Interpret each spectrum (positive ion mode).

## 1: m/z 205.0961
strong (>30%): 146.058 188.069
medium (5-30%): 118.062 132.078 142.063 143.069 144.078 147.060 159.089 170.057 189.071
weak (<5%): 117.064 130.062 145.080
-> Mass differences fit NH3 to 188.069, CH2O2 to 159.089. No formula scored well. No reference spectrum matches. tR 1.5 min.

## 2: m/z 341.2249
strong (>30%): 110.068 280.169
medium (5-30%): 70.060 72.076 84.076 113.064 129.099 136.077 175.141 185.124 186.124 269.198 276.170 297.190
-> No formula scored well. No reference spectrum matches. tR 2.7 min.

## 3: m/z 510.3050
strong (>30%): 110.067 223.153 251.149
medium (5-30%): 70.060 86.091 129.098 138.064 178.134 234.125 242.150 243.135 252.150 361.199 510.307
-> Likely formula C23H39N7O6 ([M+H]+, ion C23H40N7O6+). tR 3.4 min.
Fragment ions: m/z 178.134 C10H16N3+; m/z 234.125 C14H18O3+•; m/z 243.135 C12H15N6+; m/z 510.307 C23H40N7O6+ precursor

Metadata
Species: Homo sapiens
Acquired on: maXis
Run details: method: Bruker maXis Impact II, C18 reversed-phase LC-MS/MS; extract: ethyl acetate and methanol; clinical group: cystic fibrosis; material: sputum
Title: Longitudinal CF Sputum Samples
Keywords: Cystic Fibrosis
Repository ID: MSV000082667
